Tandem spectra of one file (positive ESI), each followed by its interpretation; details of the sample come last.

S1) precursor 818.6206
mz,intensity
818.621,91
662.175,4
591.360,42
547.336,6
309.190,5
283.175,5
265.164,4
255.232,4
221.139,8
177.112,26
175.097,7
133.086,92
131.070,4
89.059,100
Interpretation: [M+NH4]+ of C41H84O14; a weak lead is CCCCCCCCCCCCCCCOCCOCCOCCOCCOCCOCCOCCOCCOCCOCCOCCOCCOCCO or something close to it. tR 11.0 min.
Candidates for C41H84O14 [M+NH4]+, with the chance of each: CCCCCCCCCCCCCCCOCCOCCOCCOCCOCCOCCOCCOCCOCCOCCOCCOCCOCCO 52%; none of these 48%
Annotated peaks: 818.621: precursor; 591.360: C26H55O14+; 309.190: C14H29O7+; 283.175: C12H27O7+; 265.164: C12H25O6+; 255.232: C16H31O2+; 221.139: C10H21O5+; 177.112: C8H17O4+; 175.097: C8H15O4+; 133.086: C6H13O3+; 131.070: C6H11O3+; 89.059: C4H9O2+

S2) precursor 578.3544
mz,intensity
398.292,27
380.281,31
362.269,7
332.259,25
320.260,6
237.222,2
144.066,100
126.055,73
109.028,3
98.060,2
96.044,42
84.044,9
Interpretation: Low-mass fragments fit 144.066 C6H10NO3+, 126.055 C6H8NO2+, 96.044 C5H6NO+, 84.044 C4H6NO+. No confident formula. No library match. tR 8.8 min.

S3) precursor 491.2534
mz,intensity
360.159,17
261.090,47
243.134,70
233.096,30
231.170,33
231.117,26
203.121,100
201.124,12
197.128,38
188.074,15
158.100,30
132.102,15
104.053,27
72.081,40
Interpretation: Ion C21H39N4O7S+, likely [M+H]+ of C21H38N4O7S; structure open. Likely class: Carboxylic acids and derivatives. tR 4.1 min.
Annotated peaks: 360.159: C15H26N3O5S+; 243.134: C11H19N2O4+; 231.170: C11H23N2O3+; 203.121: C9H19N2OS+; 201.124: C9H17N2O3+; 197.128: C10H17N2O2+; 188.074: C8H14NO2S+; 158.100: C8H16NS+; 132.102: C6H14NO2+; 104.053: C4H10NS+; 72.081: C4H10N+

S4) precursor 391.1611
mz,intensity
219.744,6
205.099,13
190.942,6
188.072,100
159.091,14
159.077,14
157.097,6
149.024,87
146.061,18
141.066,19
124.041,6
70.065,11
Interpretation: Low-mass fragments fit 159.091 C10H11N2+, 157.097 C7H13N2O2+, 70.065 C4H8N+. No confident formula. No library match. tR 3.1 min.

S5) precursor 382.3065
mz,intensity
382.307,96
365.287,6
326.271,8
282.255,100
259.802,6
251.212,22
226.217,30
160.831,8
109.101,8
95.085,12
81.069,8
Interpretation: Ion C21H40N3O3+, likely [M+H]+ of C21H39N3O3; structure open. tR 7.5 min.
Annotated peaks: 382.307: precursor; 251.212: C15H27N2O+; 226.217: C14H28NO+; 109.101: C8H13+; 95.085: C7H11+; 81.069: C6H9+

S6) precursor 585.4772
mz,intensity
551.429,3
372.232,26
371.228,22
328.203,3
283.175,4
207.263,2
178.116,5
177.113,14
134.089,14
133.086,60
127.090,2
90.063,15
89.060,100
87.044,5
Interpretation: [M+NH4]+ of C30H62O9; a weak lead is CCCCCCCCCCCCCCOCCOCCOCCOCCOCCOCCOCCOCCO or something close to it. Likely class: Organooxygen compounds. The selected precursor is its M+1 isotope peak. tR 10.4 min.

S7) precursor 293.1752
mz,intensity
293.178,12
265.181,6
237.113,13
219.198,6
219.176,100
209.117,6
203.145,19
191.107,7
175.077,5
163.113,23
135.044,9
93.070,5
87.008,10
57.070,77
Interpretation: Ion formula probably C17H25O4+. This spectrum alone may not be enough to confirm it. tR 9.7 min.

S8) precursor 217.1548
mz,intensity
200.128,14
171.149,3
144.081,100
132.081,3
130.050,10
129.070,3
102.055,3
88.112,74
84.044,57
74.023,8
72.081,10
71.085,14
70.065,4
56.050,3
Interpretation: Ion C10H21N2O3+, likely [M+H]+ of C10H20N2O3; structure open. Likely class: Carboxylic acids and derivatives. tR 3.1 min.
Candidates for C10H20N2O3 [M+H]+, with the chance of each: 2-amino-5-oxo-5-(pentylamino)pentanoic acid, CCCCCNC(=O)CCC(N)C(=O)O 18%; 2-amino-5-(2-methylbutylamino)-5-oxopentanoic acid, CCC(C)CNC(=O)CCC(N)C(=O)O (in silico) 7%; CC(C)CCNC(=O)CCC(N)C(=O)O (in silico) 5%; none of these 70%
Annotated peaks: 200.128: C10H18NO3+; 130.050: C5H8NO3+; 88.112: C5H14N+; 84.044: C4H6NO+; 74.023: C2H4NO2+; 72.081: C4H10N+; 71.085: C5H11+; 70.065: C4H8N+

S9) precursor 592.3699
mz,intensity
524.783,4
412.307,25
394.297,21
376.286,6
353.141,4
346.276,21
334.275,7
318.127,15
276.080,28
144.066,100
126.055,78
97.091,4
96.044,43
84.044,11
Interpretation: Neutral losses: C6H12O6 to 412.307. Low-mass fragments fit 144.066 C6H10NO3+, 126.055 C6H8NO2+, 96.044 C5H6NO+, 84.044 C4H6NO+. No confident formula. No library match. tR 9.2 min.

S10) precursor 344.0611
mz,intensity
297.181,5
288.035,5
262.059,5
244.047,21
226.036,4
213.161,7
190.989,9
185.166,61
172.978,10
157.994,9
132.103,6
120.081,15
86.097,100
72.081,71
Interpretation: Low-mass fragments fit 120.081 C8H10N+, 86.097 C5H12N+, 72.081 C4H10N+. Commonly read as 86.097 (leucine or isoleucine immonium), though other structures fit. No confident formula. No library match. tR 4.3 min.

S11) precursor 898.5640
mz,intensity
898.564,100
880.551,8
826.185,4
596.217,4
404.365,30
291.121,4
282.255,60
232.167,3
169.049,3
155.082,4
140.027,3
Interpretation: Neutral losses: H2O to 880.551. Low-mass fragments fit 155.082 C7H11N2O2+. No confident formula. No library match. tR 7.4 min.

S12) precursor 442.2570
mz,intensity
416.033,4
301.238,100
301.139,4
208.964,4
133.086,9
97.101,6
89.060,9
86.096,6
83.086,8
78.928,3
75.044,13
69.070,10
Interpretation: Composition C19H41NO8P+; not identified further. tR 8.6 min.

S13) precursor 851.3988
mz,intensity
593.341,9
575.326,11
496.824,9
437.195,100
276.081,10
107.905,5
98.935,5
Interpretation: Ion formula probably C48H60NaO12+. tR 9.2 min.
Annotated peaks: 593.341: C41H46NaO2+; 575.326: C41H44NaO+; 437.195: C26H29O6+

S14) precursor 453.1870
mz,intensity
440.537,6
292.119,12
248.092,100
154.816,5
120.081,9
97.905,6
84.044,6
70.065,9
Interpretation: Formula candidates: C21H29N2O9+ 0.60. The first would be C21H28N2O9 as [M+H]+. Assuming C21H29N2O9+: assigned ions: 292.119 C15H18NO5+, 248.092 C13H14NO4+, 120.081 C8H10N+, 84.044 C4H6NO+, 70.065 C4H8N+. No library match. tR 2.7 min.

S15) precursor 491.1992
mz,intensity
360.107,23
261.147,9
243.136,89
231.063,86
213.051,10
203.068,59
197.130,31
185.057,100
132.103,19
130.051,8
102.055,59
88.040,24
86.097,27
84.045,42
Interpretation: Ion C19H31N4O11+, likely [M+H]+ of C19H30N4O11; structure open. Likely class: Polypeptides. tR 2.7 min.
Candidates for C19H30N4O11 [M+H]+, with the chance of each: CC(C)CC(NC(=O)C(CCC(=O)O)NC(=O)C(CC(=O)O)NC(=O)C(N)CC(=O)O)C(=O)O (in silico) 7%; CCC(C)C(NC(=O)C(CCC(=O)O)NC(=O)C(CC(=O)O)NC(=O)C(N)CC(=O)O)C(=O)O (in silico) 5%; none of these 88%
Annotated peaks: 360.107: C18H18NO7+; 243.136: C14H17N3O+•; 231.063: C11H9N3O3+•; 213.051: C8H9N2O5+; 132.103: C6H14NO2+; 130.051: C5H8NO3+; 102.055: C4H8NO2+; 88.040: C3H6NO2+; 86.097: C5H12N+; 84.045: C4H6NO+

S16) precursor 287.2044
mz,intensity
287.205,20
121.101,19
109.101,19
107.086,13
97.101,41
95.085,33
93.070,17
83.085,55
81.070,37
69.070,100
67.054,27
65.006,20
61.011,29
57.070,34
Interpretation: Formula candidates: C16H31O2S+ 0.76. Assuming C16H31O2S+: fragments: 121.101 C9H13+, 109.101 C8H13+, 107.086 C8H11+, 97.101 C7H13+, 95.085 C7H11+, 93.070 C7H9+, 83.085 C6H11+, 81.070 C6H9+, 69.070 C5H9+, 67.054 C5H7+, 65.006 CH5OS+, 61.011 C2H5S+, 57.070 C4H9+. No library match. tR 8.9 min.

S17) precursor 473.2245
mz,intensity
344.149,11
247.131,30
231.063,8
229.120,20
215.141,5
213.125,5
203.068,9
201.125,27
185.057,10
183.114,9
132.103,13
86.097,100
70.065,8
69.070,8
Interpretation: Ion C20H33N4O9+, likely [M+H]+ of C20H32N4O9; structure open. A better scan would help confirm this. tR 3.2 min.
Annotated peaks: 344.149: C19H22NO5+; 247.131: C13H17N3O2+•; 229.120: C13H15N3O+•; 132.103: C6H14NO2+; 86.097: C5H12N+; 70.065: C4H8N+; 69.070: C5H9+

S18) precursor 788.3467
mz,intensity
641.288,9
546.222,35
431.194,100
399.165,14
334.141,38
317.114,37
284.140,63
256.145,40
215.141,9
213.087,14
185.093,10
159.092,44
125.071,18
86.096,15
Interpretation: Low-mass fragments fit 159.092 C10H11N2+, 125.071 C6H9N2O+, 86.096 C5H12N+. Commonly read as 159.092 (tryptophan immonium), 86.096 (leucine or isoleucine immonium), though other structures fit. No confident formula. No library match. tR 4.3 min.

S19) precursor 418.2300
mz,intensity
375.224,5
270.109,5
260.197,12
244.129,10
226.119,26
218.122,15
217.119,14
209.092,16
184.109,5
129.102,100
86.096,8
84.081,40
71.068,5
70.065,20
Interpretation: Ion C17H32N5O7+, likely [M+H]+ of C17H31N5O7; structure open. tR 2.5 min.
Annotated peaks: 375.224: C16H31N4O6+; 260.197: C12H26N3O3+; 244.129: C10H18N3O4+; 226.119: C10H16N3O3+; 217.119: C9H17N2O4+; 209.092: C10H13N2O3+; 129.102: C6H13N2O+; 86.096: C5H12N+; 84.081: C5H10N+; 70.065: C4H8N+

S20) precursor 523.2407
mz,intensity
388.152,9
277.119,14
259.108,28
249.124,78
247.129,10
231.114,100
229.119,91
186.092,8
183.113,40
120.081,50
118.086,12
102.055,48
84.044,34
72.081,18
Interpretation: Ion C24H35N4O9+, likely [M+H]+ of C24H34N4O9; structure open. tR 4.0 min.

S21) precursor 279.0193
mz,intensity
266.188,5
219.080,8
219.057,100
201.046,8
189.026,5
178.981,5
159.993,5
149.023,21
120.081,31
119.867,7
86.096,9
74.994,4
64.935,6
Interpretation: No confident formula. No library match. tR 4.3 min.

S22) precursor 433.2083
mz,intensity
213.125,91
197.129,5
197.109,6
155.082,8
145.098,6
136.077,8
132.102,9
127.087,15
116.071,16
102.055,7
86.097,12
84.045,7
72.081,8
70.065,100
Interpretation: Low-mass fragments fit 132.102 C6H14NO2+, 127.087 C6H11N2O+, 116.071 C5H10NO2+, 102.055 C4H8NO2+, 86.097 C5H12N+, 84.045 C4H6NO+, 72.081 C4H10N+, 70.065 C4H8N+. Commonly read as 70.065 (proline immonium), though other structures fit. No confident formula. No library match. tR 2.6 min.

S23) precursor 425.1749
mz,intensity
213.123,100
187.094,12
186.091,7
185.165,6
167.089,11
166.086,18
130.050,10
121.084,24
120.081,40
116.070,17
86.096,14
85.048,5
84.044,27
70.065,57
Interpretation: Ion C19H26N3O8+, likely [M+H]+ of C19H25N3O8; structure open. The selected precursor is its M+1 isotope peak. tR 3.1 min.

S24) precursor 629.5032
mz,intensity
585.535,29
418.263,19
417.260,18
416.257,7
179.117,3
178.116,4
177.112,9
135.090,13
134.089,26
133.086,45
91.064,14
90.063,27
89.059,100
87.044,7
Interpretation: Composition C32H70NO10+; not identified further. The selected precursor is its M+1 isotope peak. tR 11.3 min.

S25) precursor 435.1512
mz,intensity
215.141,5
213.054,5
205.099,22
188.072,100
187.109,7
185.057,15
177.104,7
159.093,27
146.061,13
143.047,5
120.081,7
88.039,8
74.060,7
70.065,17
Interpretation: Low-mass fragments fit 120.081 C8H10N+, 88.039 C3H6NO2+, 74.060 C3H8NO+, 70.065 C4H8N+. Commonly read as 70.065 (proline immonium), though other structures fit. No confident formula. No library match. tR 3.1 min.

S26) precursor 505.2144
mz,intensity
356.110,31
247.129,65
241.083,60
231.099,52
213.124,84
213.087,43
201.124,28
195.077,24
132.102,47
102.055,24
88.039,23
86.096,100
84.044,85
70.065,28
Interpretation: Ion formula probably C20H33N4O11+. tR 2.6 min.
Annotated peaks: 247.129: C10H19N2O5+; 241.083: C10H13N2O5+; 213.124: C10H17N2O3+; 213.087: C9H13N2O4+; 201.124: C9H17N2O3+; 195.077: C9H11N2O3+; 132.102: C6H14NO2+; 102.055: C4H8NO2+; 88.039: C3H6NO2+; 86.096: C5H12N+; 84.044: C4H6NO+; 70.065: C4H8N+

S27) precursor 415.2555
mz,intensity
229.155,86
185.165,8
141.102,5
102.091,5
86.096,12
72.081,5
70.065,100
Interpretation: [M+H]+ of C19H34N4O6; a weak lead is CCC(C)C(NC(=O)C1CCCN1C(=O)C(NC(=O)C(N)CO)C(C)C)C(=O)O or something close to it. tR 4.4 min.
Candidates for C19H34N4O6 [M+H]+, with the chance of each: CCC(C)C(NC(=O)C1CCCN1C(=O)C(NC(=O)C(N)CO)C(C)C)C(=O)O 18%; CCC(C)C(NC(=O)C1CCCN1C(=O)C(CO)NC(=O)C(N)C(C)C)C(=O)O (in silico) 4%; none of these 78%
Annotated peaks: 229.155: C11H21N2O3+; 185.165: C10H21N2O+; 141.102: C7H13N2O+; 102.091: C5H12NO+; 86.096: C5H12N+; 72.081: C4H10N+; 70.065: C4H8N+

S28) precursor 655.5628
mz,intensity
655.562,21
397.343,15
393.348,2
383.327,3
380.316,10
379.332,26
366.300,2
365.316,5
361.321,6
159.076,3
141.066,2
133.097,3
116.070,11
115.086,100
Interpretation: Ion C38H75N2O6+, likely [M+H]+ of C38H74N2O6; structure open. Likely class: Carboxylic acids and derivatives. tR 10.8 min.
Candidates for C38H74N2O6 [M+H]+, with the chance of each: CC(C)CCCCCCCCCCCCC(CC(=O)NC(CCCN)C(=O)O)OC(=O)CC(O)CCCCCCCCCC(C)C (in silico) 9%; CC(C)CCCCCCCCCCCC(O)CC(=O)NC(CCCN)C(=O)OC(CCCCCCCCCCC(C)C)CC(=O)O (in silico) 3%; none of these 88%
Annotated peaks: 655.562: precursor; 397.343: C23H45N2O3+; 380.316: C23H42NO3+; 379.332: C23H43N2O2+; 365.316: C22H41N2O2+; 116.070: C5H10NO2+; 115.086: C5H11N2O+

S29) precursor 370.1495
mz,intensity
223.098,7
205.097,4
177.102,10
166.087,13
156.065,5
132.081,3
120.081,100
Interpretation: Ion C17H24NO8+, likely [M+H]+ of C17H23NO8; structure open. Likely class: Carboxylic acids and derivatives. A better scan would help confirm this. tR 4.6 min.
Annotated peaks: 166.087: C9H12NO2+; 156.065: C7H10NO3+; 120.081: C8H10N+

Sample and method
Organism or sample type: Amycolatopsis japonicum
Instrument: Orbitrap ID-X
Preparation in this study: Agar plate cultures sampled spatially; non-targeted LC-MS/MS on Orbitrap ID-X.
Sample: setting: agar plate
Project: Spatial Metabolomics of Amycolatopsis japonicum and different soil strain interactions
